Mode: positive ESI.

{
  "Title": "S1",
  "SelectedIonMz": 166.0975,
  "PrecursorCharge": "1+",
  "ions": [[57.9353, 1], [66.0342, 2], [67.0295, 2], [82.0655, 1], [83.0604, 24, "C4H7N2+ (C4H5NO lost)"], [83.9298, 6], [84.0445, 5, "C4H6NO+ (C4H6N2 lost)"], [84.9376, 5], [84.9456, 8], [84.9597, 2], [102.9481, 6], [102.9561, 10], [107.0605, 2], [115.9640, 35], [116.9717, 17], [123.0913, 5, "C7H11N2+ (HNCO lost)"], [124.0502, 2], [124.0869, 100, "C6H10N3+ (C2H2O lost)"], [125.0709, 15, "C6H9N2O+ (C2H3N lost)"], [125.0819, 41], [125.0902, 5], [125.1072, 2], [125.9645, 10], [125.9713, 10], [126.0662, 7, "C5H8N3O+ (C3H4 lost)"], [126.0755, 1], [133.9744, 7], [138.1024, 2], [142.9668, 52], [148.0869, 27, "C8H10N3+ (H2O lost)"], [148.9610, 2], [149.0706, 12, "C8H9N2O+ (NH3 lost)"], [149.0815, 5], [149.0916, 2], [150.0649, 2], [166.0972, 74, "C8H12N3O+ precursor"]]
}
Ion C8H12N3O+, likely [M+H]+ of C8H11N3O; structure open. RT = 538 s

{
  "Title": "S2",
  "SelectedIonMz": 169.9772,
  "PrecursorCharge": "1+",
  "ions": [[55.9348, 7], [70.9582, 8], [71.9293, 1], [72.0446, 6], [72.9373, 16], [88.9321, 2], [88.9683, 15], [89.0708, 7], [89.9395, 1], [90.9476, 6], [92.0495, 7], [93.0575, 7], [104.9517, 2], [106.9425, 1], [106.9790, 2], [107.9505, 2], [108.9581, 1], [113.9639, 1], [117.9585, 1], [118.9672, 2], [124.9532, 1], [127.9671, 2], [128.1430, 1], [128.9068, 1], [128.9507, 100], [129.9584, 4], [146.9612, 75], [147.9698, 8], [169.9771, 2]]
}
Likely inorganic or metal-containing ion. RT = 546 s

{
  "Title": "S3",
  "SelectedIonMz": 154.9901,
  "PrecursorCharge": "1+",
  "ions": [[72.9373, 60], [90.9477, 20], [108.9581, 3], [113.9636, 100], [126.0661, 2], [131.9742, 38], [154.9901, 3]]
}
Likely inorganic or metal-containing ion. RT = 539 s

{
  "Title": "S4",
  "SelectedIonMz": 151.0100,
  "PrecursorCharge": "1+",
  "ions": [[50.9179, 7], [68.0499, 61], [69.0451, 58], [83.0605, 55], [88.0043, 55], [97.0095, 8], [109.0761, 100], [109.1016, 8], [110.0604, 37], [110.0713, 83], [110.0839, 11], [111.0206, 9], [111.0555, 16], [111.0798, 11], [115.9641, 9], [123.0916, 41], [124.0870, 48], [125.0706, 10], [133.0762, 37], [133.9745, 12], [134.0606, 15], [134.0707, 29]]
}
Unassigned. RT = 553 s

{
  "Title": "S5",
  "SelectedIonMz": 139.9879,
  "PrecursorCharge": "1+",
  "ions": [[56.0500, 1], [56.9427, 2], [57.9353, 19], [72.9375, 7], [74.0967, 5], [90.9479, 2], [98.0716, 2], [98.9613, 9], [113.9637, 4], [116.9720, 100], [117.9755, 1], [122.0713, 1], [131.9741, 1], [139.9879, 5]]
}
Probably not a sample metabolite as such: nickel adduct ion, NiC4H6N2+. RT = 551 s

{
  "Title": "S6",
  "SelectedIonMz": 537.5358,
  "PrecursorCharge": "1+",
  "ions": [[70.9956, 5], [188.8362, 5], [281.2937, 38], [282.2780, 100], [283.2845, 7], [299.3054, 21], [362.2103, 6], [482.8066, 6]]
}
Composition C34H69N2O2+; not identified further. RT = 545 s

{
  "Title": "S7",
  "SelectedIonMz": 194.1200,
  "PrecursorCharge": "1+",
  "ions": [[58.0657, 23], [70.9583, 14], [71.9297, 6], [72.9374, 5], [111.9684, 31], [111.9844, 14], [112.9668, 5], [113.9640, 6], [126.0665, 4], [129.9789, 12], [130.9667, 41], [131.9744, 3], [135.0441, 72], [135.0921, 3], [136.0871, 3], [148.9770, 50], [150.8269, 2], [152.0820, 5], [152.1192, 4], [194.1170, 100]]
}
Ion C11H16NO2+, likely [M+H]+ of C11H15NO2; structure open. RT = 551 s

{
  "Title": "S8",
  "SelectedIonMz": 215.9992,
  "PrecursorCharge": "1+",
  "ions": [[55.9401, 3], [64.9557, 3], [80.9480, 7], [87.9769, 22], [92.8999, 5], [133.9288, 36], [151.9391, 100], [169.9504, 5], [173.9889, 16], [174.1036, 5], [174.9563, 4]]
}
Likely inorganic or metal-containing ion. RT = 533 s

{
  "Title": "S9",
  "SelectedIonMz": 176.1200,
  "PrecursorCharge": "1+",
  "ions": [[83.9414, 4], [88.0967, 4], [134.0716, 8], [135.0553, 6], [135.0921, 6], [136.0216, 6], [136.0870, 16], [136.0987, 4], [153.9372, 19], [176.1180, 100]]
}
Tentative composition C10H14N3+. RT = 546 s

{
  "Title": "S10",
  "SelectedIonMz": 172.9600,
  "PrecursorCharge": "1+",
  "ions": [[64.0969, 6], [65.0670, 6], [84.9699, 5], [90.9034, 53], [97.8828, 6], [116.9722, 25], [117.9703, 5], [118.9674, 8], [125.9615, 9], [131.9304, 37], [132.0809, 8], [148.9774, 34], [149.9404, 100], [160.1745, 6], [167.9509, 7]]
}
Likely inorganic or metal-containing ion. RT = 549 s

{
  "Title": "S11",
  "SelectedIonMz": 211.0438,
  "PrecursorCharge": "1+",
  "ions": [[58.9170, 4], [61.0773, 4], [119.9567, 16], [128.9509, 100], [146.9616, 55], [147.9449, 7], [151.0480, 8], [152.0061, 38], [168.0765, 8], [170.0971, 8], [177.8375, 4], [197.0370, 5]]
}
Likely inorganic or metal-containing ion. RT = 552 s

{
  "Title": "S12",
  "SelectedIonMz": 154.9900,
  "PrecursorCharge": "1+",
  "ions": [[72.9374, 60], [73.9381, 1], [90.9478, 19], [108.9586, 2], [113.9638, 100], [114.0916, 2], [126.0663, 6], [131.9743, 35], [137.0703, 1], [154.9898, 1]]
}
Likely inorganic or metal-containing ion. RT = 550 s

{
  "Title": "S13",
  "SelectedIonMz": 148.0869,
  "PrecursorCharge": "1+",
  "ions": [[64.9275, 2], [66.0343, 1, "C4H4N+ (C4H6N2 lost)"], [67.0134, 1], [107.0604, 3, "C6H7N2+ (C2H3N lost)"], [108.0555, 7, "C5H6N3+ (C3H4 lost)"], [108.0679, 2, "C6H8N2+•"], [121.0763, 2, "C7H9N2+ (HCN lost)"], [123.9644, 6], [124.9679, 6], [148.0869, 100, "C8H10N3+ precursor"]]
}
Tentative composition C8H10N3+. RT = 554 s

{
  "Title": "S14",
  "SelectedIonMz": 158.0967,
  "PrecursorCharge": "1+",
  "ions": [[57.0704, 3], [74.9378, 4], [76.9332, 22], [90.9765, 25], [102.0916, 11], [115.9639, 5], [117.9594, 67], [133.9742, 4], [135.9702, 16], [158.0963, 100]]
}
Likely inorganic or metal-containing ion. RT = 534 s

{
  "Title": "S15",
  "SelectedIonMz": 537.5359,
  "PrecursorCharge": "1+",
  "ions": [[281.2946, 24, "C18H37N2+"], [282.2788, 100, "C18H36NO+"], [299.3051, 17, "C18H39N2O+"], [358.8679, 4], [382.1949, 4], [531.5061, 4]]
}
Likely N-[2-(hexadecanoylamino)ethyl]hexadecanamide, CCCCCCCCCCCCCCCC(=O)NCCNC(=O)CCCCCCCCCCCCCCC or a close isomer (C34H68N2O2, [M+H]+). Likely class: Fatty Acyls. RT = 555 s.
Structure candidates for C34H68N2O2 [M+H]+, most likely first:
- N-[2-(hexadecanoylamino)ethyl]hexadecanamide, CCCCCCCCCCCCCCCC(=O)NCCNC(=O)CCCCCCCCCCCCCCC 73%
- 2-hexyl-N-[2-(2-hexyldecanoylamino)ethyl]decanamide, CCCCCCCCC(CCCCCC)C(=O)NCCNC(=O)C(CCCCCC)CCCCCCCC 4%
- something else 23%

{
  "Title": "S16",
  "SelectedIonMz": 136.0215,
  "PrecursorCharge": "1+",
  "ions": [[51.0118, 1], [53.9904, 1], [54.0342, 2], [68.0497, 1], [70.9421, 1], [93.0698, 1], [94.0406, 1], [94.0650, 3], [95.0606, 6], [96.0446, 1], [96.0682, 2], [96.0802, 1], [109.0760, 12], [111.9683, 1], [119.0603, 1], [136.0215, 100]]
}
Tentative composition C7H6NS+. RT = 546 s

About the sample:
Organism: Rattus norvegicus
Instrument: Q Exactive
Preparation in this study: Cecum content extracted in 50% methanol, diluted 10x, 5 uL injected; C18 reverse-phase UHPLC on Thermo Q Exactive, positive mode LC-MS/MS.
Extract: 50% MeOH
Material: cecum
Method: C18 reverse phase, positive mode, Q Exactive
Setting: site MI
Dataset: CMI - SEED - Cecum Metabolomics
Keywords: rat, cecum, SEED, CMI
